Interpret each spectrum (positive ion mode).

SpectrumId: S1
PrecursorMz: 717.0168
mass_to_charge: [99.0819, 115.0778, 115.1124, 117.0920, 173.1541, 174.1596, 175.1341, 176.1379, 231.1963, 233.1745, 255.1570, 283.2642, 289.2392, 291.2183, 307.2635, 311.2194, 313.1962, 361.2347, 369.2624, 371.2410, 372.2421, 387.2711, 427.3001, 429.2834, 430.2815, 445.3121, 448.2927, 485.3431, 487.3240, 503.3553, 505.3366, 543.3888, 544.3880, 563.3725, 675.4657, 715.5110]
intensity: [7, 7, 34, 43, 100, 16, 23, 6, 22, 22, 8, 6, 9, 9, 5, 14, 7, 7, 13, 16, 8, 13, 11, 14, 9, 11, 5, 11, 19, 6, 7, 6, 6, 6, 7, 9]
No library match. No confident formula. By mass alone: 173.1541 C10H21O2+, 117.0920 C6H13O2+, 115.1124 C7H15O+. It comes off at 9.1 min.

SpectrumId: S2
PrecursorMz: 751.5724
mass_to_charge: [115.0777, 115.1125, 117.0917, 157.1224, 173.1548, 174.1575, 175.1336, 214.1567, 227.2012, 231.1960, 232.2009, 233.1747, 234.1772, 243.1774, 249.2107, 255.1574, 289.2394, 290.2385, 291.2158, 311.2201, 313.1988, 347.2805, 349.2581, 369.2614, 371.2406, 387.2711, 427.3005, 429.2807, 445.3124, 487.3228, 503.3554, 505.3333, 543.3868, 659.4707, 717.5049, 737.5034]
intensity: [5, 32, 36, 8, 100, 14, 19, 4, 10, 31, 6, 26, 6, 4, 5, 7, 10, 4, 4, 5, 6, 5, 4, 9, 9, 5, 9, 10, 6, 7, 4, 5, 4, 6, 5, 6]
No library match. No confident formula. By mass alone: 173.1548 C10H21O2+, 117.0917 C6H13O2+, 115.1125 C7H15O+. It comes off at 9.2 min.

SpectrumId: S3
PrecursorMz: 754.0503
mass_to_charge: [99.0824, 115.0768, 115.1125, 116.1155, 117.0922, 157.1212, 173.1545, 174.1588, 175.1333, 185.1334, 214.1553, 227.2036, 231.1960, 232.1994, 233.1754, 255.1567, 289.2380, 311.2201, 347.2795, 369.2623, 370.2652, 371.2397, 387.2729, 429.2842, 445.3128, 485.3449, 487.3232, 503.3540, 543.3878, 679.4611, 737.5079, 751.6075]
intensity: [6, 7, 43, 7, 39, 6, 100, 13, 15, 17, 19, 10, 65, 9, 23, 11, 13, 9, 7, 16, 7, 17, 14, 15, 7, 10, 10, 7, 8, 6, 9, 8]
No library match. No confident formula. By mass alone: 173.1545 C10H21O2+, 115.1125 C7H15O+. It comes off at 9.2 min.

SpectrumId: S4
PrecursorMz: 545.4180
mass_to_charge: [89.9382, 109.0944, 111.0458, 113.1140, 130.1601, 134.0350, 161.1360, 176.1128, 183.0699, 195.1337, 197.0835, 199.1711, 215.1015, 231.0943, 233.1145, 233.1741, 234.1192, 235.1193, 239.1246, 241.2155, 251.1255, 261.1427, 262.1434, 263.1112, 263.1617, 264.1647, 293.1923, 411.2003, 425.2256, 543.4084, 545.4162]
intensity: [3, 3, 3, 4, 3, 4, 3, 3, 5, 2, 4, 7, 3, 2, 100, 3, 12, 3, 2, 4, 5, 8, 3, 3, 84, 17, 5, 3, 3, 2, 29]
Tentative composition C34H57O5+. A better scan would help confirm this. Much of the strong signal is not assigned to this ion. It comes off at 9.1 min.

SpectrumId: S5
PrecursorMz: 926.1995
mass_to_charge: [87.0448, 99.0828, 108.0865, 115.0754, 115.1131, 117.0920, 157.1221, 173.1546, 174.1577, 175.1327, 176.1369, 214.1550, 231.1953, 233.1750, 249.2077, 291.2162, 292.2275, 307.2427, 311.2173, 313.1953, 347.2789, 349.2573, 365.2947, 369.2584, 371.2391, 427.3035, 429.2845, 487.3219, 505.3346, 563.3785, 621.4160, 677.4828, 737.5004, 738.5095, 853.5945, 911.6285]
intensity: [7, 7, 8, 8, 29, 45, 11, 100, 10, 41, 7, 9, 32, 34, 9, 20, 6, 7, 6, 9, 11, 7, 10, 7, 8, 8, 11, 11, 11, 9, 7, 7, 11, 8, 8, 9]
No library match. No confident formula. By mass alone: 173.1546 C10H21O2+, 117.0920 C6H13O2+, 87.0448 C4H7O2+. It comes off at 9.2 min.

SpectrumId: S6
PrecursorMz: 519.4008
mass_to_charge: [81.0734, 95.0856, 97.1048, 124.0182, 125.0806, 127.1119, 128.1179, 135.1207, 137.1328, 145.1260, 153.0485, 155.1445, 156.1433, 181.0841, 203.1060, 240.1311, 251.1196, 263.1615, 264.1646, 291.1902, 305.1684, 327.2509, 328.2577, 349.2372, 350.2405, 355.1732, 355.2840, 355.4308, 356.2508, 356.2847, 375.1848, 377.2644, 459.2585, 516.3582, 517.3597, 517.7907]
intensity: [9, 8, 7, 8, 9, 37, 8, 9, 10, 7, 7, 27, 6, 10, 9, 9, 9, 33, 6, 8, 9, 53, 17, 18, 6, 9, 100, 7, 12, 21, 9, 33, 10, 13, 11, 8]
Likely formula C30H56O5 ([M+Na]+, ion C30H56NaO5+). Likely class: Fatty Acyls. A better scan would help confirm this. Estimated probability 0.90. It comes off at 9.1 min.
Peak assignments: 95.0856 C7H11+; 127.1119 C8H15O+; 137.1328 C10H17+; 181.0841 C8H14NaO3+; 203.1060 C13H15O2+; 263.1615 C14H24NaO3+; 327.2509 C17H36NaO4+; 349.2372 C19H34NaO4+; 377.2644 C21H38NaO4+

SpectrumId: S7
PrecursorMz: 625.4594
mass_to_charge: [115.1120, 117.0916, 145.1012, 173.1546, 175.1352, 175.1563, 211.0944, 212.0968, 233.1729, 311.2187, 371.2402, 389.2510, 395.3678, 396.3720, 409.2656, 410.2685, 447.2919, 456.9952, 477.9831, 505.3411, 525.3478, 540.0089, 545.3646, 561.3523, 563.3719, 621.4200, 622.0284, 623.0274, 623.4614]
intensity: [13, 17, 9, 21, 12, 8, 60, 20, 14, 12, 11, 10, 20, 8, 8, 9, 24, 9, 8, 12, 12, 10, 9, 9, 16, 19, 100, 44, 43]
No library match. No confident formula. By mass alone: 173.1546 C10H21O2+, 145.1012 C11H13+, 117.0916 C6H13O2+. It comes off at 9.2 min.

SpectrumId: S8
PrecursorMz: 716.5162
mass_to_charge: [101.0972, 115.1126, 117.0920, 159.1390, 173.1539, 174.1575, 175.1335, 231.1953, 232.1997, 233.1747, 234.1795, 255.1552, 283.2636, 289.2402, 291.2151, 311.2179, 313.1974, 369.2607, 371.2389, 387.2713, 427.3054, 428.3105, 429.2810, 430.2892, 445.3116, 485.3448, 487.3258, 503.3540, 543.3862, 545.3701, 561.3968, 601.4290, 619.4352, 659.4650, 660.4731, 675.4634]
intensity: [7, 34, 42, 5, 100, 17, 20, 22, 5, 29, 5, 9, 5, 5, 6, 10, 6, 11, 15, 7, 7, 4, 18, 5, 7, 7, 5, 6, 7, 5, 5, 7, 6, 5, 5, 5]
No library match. No confident formula. By mass alone: 117.0920 C6H13O2+, 115.1126 C7H15O+. It comes off at 9.1 min.

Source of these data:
Source: Homo sapiens
MS platform: maXis
Study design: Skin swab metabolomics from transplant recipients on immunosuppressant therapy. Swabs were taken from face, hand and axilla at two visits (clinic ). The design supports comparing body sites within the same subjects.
Side: Left
Clinical group: transplant recipients, chronic illness
Method: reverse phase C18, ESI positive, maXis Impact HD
Time: clinic visit
Extract: methanol 100%
Material: hand skin swab
Treatment: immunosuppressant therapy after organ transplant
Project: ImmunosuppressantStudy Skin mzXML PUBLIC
